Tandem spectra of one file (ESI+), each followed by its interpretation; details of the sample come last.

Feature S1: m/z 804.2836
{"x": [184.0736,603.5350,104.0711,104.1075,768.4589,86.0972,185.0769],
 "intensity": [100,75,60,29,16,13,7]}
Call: Fragments with one fitting formula: 104.1075 C5H14NO+, 104.0711 C4H10NO2+, 86.0972 C5H12N+. Retention 18.7 min.

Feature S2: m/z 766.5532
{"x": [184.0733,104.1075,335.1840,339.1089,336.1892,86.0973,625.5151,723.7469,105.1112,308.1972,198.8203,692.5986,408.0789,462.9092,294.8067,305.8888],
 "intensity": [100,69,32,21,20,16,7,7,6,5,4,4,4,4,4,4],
 "label": ["","C5H14NO+","","","","C5H12N+","","","","","","","","","",""]}
Call: Best ion formula, uncertain: C42H82KNO6P+. Another ion of the same compound would help confirm this. (p = 0.62). Retention 18.7 min.

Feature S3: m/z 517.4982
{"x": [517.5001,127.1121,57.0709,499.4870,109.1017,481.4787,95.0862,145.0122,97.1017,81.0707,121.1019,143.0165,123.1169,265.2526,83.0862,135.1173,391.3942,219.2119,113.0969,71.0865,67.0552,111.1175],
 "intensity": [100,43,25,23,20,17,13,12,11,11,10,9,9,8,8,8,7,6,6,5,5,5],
 "label": ["C35H65O2+ (precursor)","C8H15O+","C4H9+","C35H63O+","C8H13+","C35H61+","C7H11+","","C7H13+","C6H9+","C9H13+","","C9H15+","C18H33O+","C6H11+","C10H15+","C27H51O+","C16H27+","C7H13O+","C5H11+","C5H7+","C8H15+"]}
Call: Best ion formula, uncertain: C35H65O2+. (p = 0.78). Retention 18.7 min.

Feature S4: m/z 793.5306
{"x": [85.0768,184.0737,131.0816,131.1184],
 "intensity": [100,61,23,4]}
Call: Fragments with one fitting formula: 131.0816 C5H11N2O2+, 85.0768 C4H9N2+. Retention 18.7 min.

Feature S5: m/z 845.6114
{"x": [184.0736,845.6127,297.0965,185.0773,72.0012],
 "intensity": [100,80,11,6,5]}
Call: Probably PS 40:2, C46H86NO10P, as [M+H]+. What was isolated is the M+1 isotope of that ion. (p = 0.73). Retention 18.7 min.

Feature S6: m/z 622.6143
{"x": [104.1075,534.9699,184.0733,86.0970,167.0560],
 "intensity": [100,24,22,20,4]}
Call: Fragments with one fitting formula: 104.1075 C5H14NO+, 86.0970 C5H12N+. Candidate ion formulas, none certain: C40H80NO3+ (score 0.42, explains 34%). Retention 18.8 min.

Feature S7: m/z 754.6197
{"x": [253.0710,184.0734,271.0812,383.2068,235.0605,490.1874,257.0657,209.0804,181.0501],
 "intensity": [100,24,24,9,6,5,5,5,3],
 "label": ["C12H13O6+","","C12H15O7+","C20H31O7+","C12H11O5+","","C11H13O7+","C11H13O4+",""]}
Call: Best ion formula, uncertain: C44H84NO8+. (p = 0.69). Retention 18.9 min.

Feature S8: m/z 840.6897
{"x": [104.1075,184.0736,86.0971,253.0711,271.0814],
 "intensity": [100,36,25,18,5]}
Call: Fragments with one fitting formula: 104.1075 C5H14NO+, 86.0971 C5H12N+. Retention 19.0 min.

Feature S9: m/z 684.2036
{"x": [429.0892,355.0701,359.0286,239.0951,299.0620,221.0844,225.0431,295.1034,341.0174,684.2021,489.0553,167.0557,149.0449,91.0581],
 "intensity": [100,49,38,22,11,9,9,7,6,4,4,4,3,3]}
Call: Reads as siloxane background ion. (p = 0.95). Retention 19.0 min.

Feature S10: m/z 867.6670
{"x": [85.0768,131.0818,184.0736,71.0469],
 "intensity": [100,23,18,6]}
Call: Fragments with one fitting formula: 131.0818 C5H11N2O2+, 85.0768 C4H9N2+. Retention 19.0 min.

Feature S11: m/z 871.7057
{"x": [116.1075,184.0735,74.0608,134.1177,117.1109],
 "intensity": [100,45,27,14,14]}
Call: Fragments with one fitting formula: 134.1177 C6H16NO2+, 116.1075 C6H14NO+, 74.0608 C3H8NO+. Retention 19.0 min.

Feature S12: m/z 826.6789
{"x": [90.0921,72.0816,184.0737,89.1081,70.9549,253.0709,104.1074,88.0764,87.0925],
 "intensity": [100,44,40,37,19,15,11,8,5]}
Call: Fragments with one fitting formula: 104.1074 C5H14NO+, 90.0921 C4H12NO+, 89.1081 C4H13N2+, 88.0764 C4H10NO+. Retention 19.0 min.

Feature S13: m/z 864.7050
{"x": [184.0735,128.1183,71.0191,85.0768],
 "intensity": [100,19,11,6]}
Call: Fragments with one fitting formula: 128.1183 C6H14N3+, 85.0768 C4H9N2+. Retention 19.1 min.

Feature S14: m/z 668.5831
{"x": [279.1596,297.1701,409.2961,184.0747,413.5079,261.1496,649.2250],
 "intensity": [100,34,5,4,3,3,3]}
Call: Candidate ion formulas, none certain: C40H78NO6+ (score 0.72, explains 58%). Under C40H78NO6+: main product ions: 297.1701 C16H25O5+, 279.1596 C16H23O4+. Retention 19.1 min.

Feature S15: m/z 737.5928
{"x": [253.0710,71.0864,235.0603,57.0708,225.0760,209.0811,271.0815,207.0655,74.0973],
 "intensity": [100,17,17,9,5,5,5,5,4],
 "label": ["C12H13O6+","C5H11+","C12H11O5+","C4H9+","C11H13O5+","C11H13O4+","C12H15O7+","C11H11O4+",""]}
Call: Best ion formula, uncertain: C44H81O8+. (p = 0.59). Retention 19.1 min.

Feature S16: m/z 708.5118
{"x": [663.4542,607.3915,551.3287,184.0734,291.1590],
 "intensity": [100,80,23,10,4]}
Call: Losses from the precursor: C2H7N to 663.4542. Candidate ion formulas, none certain: C44H71NO4P+ (score 0.16, explains 100%). Retention 19.2 min.

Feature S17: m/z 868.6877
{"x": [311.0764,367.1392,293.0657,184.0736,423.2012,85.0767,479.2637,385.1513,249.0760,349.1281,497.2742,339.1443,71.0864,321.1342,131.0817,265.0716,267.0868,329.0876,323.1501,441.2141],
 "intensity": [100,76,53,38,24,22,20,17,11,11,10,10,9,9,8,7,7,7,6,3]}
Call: Fragments with one fitting formula: 131.0817 C5H11N2O2+, 85.0767 C4H9N2+. Retention 19.2 min.

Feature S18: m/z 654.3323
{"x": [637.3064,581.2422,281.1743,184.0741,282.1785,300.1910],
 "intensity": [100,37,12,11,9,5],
 "label": ["C33H51O8P2+","C29H43O8P2+","C16H25O4+","","",""]}
Call: [M+NH4]+ of C33H50O8P2; best candidate, uncertain: CC(C)(C)c1ccc(OP2(=O)OCC3(CO2)COP(=O)(Oc2ccc(C(C)(C)C)cc2C(C)(C)C)OC3)c(C(C)(C)C)c1. This scan alone may not settle the call. (p = 0.58). Retention 19.3 min.
Chance of each structure for C33H50O8P2 [M+NH4]+: CC(C)(C)c1ccc(OP2(=O)OCC3(CO2)COP(=O)(Oc2ccc(C(C)(C)C)cc2C(C)(C)C)OC3)c(C(C)(C)C)c1, p=0.58; not listed, p=0.42

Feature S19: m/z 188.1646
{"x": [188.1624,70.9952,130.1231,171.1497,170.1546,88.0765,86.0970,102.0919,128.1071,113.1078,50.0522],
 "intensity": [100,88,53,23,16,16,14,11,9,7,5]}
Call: Losses from the precursor: H2O to 170.1546. Fragments with one fitting formula: 170.1546 C10H20NO+, 130.1231 C7H16NO+, 128.1071 C7H14NO+, 113.1078 C6H13N2+, 102.0919 C5H12NO+, 88.0765 C4H10NO+, 86.0970 C5H12N+. Retention 19.3 min.

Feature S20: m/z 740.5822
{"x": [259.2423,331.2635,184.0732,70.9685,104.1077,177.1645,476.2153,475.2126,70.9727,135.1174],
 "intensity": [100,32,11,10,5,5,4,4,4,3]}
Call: Candidate ion formulas, none certain: C46H78NO6+ (score 0.83, explains 69%); C39H83NO9P+ (score 0.12, explains 79%). The first would be C46H74O6 as [M+NH4]+. Under C46H78NO6+: peaks explained: 331.2635 C22H35O2+, 259.2423 C19H31+, 177.1645 C13H21+. Retention 19.3 min.

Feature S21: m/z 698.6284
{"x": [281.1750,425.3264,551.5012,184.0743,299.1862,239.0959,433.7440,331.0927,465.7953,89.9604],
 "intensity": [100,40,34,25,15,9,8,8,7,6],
 "label": ["C16H25O4+","","","","C16H27O5+","","","","",""]}
Call: Best ion formula, uncertain: C42H84NO6+. (p = 0.71). Retention 19.4 min.

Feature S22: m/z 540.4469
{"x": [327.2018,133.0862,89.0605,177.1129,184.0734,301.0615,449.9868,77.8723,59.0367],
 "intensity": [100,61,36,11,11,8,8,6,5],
 "label": ["C14H31O8+","","","","","","","",""]}
Call: [M+NH4]+ of C28H58O8; a weak lead is CCCCCCCCCCCCCCOCCOCCOCCOCCOCCOCCOCCO or something close to it. Likely class: Organooxygen compounds. (p = 0.58). Retention 19.4 min.
Chance of each structure for C28H58O8 [M+NH4]+: CCCCCCCCCCCCCCOCCOCCOCCOCCOCCOCCOCCO, p=0.58; not listed, p=0.42

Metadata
Instrument: Q Exactive
Preparation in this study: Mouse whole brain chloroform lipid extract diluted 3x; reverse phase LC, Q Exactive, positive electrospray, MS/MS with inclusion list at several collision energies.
Material: lipid standard mix
Run type: standard
Dataset: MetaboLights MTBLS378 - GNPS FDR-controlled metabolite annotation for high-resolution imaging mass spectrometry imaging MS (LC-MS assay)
Keywords: GNPS Metabolomics MetaboLights
MassIVE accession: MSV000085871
